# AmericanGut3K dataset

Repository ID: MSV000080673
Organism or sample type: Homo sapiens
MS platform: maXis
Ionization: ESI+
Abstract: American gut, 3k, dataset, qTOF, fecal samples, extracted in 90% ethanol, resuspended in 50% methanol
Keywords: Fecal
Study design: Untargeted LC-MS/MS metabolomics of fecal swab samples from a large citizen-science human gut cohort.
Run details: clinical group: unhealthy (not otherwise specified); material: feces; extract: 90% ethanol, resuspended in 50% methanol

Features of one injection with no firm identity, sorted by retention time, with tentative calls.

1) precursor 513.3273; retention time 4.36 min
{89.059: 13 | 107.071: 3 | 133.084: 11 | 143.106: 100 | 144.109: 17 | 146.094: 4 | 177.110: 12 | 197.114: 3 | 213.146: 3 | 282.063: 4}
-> Ion formula C24H49O11+; adduct and structure open. This scan alone may not settle the call.
Fragment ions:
143.106 = C8H15O2+
89.059 = C4H9O2+

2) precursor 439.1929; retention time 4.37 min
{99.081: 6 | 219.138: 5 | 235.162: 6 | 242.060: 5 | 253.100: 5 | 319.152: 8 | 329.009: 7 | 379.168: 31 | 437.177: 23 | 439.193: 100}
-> Ion formula probably C20H32NaO9+.

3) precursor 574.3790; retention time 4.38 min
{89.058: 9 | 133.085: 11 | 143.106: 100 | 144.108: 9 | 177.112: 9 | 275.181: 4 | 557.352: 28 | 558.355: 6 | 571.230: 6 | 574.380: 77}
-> Ion C26H56NO12+, likely [M+NH4]+ of C26H52O12; structure open. This scan alone may not settle the call.
Fragment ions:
574.380 = C26H56NO12+ (precursor)
557.352 = C26H53O12+ (loss of NH3)
177.112 = C8H17O4+
143.106 = C8H15O2+
133.085 = C6H13O3+
Possible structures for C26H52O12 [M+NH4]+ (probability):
0.38 CCCCCC(=O)OCCOCCOCCOCCOCCOCCOCCOCCOCCOCCO
0.07 CCC(C)(C)C(=O)OCCOCCOCCOCCOCCOCCOCCOCCOCCOCCO
0.55 other

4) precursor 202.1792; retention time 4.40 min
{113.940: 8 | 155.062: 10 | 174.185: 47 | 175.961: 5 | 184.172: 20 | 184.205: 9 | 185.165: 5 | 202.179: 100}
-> Ion formula C11H24NO2+; adduct and structure open. This scan alone may not settle the call.

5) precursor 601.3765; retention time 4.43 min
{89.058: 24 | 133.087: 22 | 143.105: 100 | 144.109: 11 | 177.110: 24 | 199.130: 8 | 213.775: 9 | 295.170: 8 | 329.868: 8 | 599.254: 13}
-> Ion formula probably C28H57O13+. This scan alone may not settle the call.
Fragment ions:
295.170 = C20H23O2+
143.105 = C8H15O2+

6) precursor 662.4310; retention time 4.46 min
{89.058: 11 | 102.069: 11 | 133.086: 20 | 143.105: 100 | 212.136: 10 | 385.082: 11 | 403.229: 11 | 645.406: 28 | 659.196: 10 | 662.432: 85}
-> Ion formula C30H64NO14+; adduct and structure open. This scan alone may not settle the call.

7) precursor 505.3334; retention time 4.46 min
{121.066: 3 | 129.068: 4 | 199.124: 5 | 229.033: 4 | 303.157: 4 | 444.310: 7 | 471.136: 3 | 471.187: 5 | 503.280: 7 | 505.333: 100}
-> Ion formula probably C26H49O9+. This scan alone may not settle the call.

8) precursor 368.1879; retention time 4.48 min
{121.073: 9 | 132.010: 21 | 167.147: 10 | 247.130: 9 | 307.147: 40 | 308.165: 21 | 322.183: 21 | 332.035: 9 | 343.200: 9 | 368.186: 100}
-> Ion formula probably C19H30NO4S+. This scan alone may not settle the call.

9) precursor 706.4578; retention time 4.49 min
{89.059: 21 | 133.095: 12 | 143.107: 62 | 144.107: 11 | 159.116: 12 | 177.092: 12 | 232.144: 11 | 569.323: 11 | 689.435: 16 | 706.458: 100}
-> Ion formula probably C32H68NO15+. This scan alone may not settle the call.

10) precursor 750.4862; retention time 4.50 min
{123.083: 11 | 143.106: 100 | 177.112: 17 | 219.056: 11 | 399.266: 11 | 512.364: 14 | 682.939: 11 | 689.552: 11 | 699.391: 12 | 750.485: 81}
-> Ion C34H72NO16+, likely [M+NH4]+ of C34H68O16; structure open. This scan alone may not settle the call.
Fragment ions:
750.485 = C34H72NO16+ (precursor)
399.266 = C29H35O+
177.112 = C8H17O4+
143.106 = C8H15O2+
Possible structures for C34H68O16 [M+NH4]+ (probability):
0.14 CCCCCC(=O)OCCOCCOCCOCCOCCOCCOCCOCCOCCOCCOCCOCCOCCOCCO (in silico)
0.86 other

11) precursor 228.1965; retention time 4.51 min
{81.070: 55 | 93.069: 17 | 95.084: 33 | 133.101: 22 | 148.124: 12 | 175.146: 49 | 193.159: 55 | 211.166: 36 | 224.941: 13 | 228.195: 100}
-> Ion formula C13H26NO2+; adduct and structure open.

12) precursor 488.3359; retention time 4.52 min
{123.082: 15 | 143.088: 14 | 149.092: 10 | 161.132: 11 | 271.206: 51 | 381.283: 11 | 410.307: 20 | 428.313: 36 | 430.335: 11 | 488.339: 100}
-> Ion formula probably C29H46NO5+.

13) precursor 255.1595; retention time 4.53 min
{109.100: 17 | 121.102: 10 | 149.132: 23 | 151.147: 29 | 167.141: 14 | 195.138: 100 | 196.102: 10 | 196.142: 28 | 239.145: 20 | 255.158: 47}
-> Ion formula probably C14H23O4+.
Fragment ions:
255.158 = C14H23O4+ (precursor)
195.138 = C12H19O2+ (loss of C2H4O2)
151.147 = C11H19+
149.132 = C11H17+
109.100 = C8H13+

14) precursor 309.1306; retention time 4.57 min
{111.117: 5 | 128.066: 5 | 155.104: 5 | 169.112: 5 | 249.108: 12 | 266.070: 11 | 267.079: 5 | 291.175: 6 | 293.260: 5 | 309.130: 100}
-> Ion formula probably C14H22NaO6+. This scan alone may not settle the call.

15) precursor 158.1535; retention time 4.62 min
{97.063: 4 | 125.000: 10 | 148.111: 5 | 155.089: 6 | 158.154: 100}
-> Ion formula probably C9H20NO+.

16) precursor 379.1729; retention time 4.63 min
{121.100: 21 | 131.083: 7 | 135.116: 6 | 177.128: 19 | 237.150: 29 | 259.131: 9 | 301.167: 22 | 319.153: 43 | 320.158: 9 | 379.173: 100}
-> Ion formula C20H27O7+; adduct and structure open. This scan alone may not settle the call.

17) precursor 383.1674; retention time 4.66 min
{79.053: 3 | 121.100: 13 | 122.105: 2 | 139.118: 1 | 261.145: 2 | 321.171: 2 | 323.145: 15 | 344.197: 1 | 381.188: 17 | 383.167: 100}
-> Ion formula probably C17H28NaO8+. This scan alone may not settle the call.

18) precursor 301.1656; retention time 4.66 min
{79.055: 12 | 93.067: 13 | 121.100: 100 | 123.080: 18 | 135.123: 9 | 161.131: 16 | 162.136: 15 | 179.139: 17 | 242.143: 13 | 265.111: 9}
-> Ion formula probably C15H25O6+. This scan alone may not settle the call.
Fragment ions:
123.080 = C8H11O+
121.100 = C9H13+

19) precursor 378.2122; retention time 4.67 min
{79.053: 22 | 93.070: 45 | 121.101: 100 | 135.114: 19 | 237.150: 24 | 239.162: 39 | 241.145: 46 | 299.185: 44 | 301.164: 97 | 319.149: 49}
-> Ion formula probably C17H32NO8+. This scan alone may not settle the call.
Fragment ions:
301.164 = C15H25O6+ (loss of C2H7NO2)
299.185 = C16H27O5+ (loss of CH5NO3)
241.145 = C16H19NO+•
121.101 = C9H13+
93.070 = C7H9+
79.053 = C6H7+

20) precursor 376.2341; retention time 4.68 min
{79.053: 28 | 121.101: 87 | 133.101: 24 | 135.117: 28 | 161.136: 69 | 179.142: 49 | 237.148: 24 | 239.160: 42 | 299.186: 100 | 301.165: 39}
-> Ion C18H34NO7+, likely [M+NH4]+ of C18H30O7; structure open. This scan alone may not settle the call.
Fragment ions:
301.165 = C15H25O6+ (loss of C3H9NO)
299.186 = C16H27O5+ (loss of C2H7NO2)
179.142 = C12H19O+
135.117 = C10H15+
133.101 = C10H13+
121.101 = C9H13+
79.053 = C6H7+

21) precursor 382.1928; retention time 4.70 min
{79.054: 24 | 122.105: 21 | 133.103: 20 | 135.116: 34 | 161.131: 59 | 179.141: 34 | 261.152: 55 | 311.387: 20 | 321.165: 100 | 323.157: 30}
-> Ion formula probably C22H25FN3O2+.
Fragment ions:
323.157 = C20H20FN2O+ (loss of C2H5NO)
179.141 = C10H17N3+•
161.131 = C12H17+
135.116 = C10H15+
133.103 = C7H14FO+
79.054 = C6H7+
Possible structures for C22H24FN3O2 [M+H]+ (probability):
0.24 O=C(c1ccc(F)cc1)C1CCN(CCCn2c(=O)[nH]c3ccccc32)CC1
0.76 other

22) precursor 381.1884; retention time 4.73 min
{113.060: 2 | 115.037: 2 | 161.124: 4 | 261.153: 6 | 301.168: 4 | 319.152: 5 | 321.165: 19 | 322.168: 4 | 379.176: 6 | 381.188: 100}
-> Ion formula probably C18H30NaO7+.

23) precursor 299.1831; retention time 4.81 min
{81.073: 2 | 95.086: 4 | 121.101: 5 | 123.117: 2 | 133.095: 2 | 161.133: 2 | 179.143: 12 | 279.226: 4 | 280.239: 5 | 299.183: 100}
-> Ion formula probably C16H27O5+. This scan alone may not settle the call.
Fragment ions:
299.183 = C16H27O5+ (precursor)
179.143 = C12H19O+
161.133 = C12H17+
123.117 = C9H15+
121.101 = C9H13+
95.086 = C7H11+
Possible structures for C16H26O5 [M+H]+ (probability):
0.23 Artemether, COC1OC2OC3(C)CCC4C(C)CCC(C1C)C24OO3
0.13 COC1OC(OC(C)=O)C23OCCC2C(C)CCC3C1C
0.04 CCCCC1C(=O)OC2OC(C)(C)OOC23CCCCC13
0.60 other

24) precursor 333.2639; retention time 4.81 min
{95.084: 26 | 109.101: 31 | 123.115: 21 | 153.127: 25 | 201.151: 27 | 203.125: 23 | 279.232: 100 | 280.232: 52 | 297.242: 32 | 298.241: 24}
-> Ion formula probably C18H37O5+.

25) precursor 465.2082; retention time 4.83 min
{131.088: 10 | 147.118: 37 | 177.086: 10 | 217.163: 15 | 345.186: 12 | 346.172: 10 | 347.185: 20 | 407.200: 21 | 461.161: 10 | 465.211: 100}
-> Ion formula probably C22H34NaO9+. This scan alone may not settle the call.

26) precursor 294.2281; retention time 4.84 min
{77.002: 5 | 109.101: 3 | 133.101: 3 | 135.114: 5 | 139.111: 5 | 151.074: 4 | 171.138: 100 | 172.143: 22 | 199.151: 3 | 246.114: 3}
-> Ion formula probably C14H32NO5+. Another ion of the same compound would help confirm this. Some main peaks are unassigned, so the spectrum may be mixed.

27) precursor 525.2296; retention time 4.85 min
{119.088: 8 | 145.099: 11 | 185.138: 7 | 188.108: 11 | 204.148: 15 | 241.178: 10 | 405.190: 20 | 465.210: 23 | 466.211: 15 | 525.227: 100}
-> Ion formula probably C24H38NaO11+. This scan alone may not settle the call.

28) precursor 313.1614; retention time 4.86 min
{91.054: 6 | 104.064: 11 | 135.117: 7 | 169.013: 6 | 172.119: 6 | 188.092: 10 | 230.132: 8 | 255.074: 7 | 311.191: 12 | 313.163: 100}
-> Ion formula probably C14H26NaO6+. This scan alone may not settle the call.

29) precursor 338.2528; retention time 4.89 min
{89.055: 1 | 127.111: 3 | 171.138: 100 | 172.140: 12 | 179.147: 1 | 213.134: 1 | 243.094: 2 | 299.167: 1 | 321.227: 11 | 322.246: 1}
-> Likely 2-[2-[2-(2-hydroxyethoxy)ethoxy]ethoxy]ethyl octanoate, CCCCCCCC(=O)OCCOCCOCCOCCO (C16H32O6, [M+NH4]+). Likely class: Fatty Acyls.
Fragment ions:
321.227 = C16H33O6+ (loss of NH3)
171.138 = C10H19O2+
Possible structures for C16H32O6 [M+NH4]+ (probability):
0.70 2-[2-[2-(2-hydroxyethoxy)ethoxy]ethoxy]ethyl octanoate, CCCCCCCC(=O)OCCOCCOCCOCCO
0.04 CCCCC(CC)C(=O)OCCOCCOCCOCCO
0.26 other

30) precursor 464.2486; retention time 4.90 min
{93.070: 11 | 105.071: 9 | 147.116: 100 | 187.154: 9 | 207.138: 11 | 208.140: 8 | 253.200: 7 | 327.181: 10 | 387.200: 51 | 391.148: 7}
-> Ion formula probably C21H38NO10+. This scan alone may not settle the call.
Fragment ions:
387.200 = C19H31O8+ (loss of C2H7NO2)
327.181 = C17H27O6+
207.138 = C13H19O2+
147.116 = C11H15+
93.070 = C7H9+

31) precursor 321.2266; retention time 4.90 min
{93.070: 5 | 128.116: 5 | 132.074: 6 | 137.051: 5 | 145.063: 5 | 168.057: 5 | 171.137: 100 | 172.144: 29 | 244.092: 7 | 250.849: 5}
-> Likely 2-[2-[2-(2-hydroxyethoxy)ethoxy]ethoxy]ethyl octanoate, CCCCCCCC(=O)OCCOCCOCCOCCO (C16H32O6, [M+H]+). Likely class: Fatty Acyls. This scan alone may not settle the call.
Fragment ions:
171.137 = C10H19O2+
93.070 = C7H9+
Possible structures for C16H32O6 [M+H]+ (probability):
0.73 2-[2-[2-(2-hydroxyethoxy)ethoxy]ethoxy]ethyl octanoate, CCCCCCCC(=O)OCCOCCOCCOCCO
0.27 other

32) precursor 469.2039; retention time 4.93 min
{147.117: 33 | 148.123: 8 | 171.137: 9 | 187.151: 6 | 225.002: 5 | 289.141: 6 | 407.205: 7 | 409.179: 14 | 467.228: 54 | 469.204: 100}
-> Ion formula probably C21H34NaO10+. This scan alone may not settle the call.

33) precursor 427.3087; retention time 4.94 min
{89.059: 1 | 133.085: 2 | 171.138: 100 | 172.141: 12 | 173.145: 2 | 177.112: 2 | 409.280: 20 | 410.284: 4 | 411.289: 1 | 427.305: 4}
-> Tentative formulas, best first: C22H43N4O2S+ (59% of fragment height).

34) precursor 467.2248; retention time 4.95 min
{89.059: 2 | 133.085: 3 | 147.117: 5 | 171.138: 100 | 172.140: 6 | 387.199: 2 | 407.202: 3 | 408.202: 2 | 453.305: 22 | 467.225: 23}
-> Ion formula probably C22H36NaO9+. This scan alone may not settle the call.
Fragment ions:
467.225 = C22H36NaO9+ (precursor)
171.138 = C10H19O2+
147.117 = C11H15+
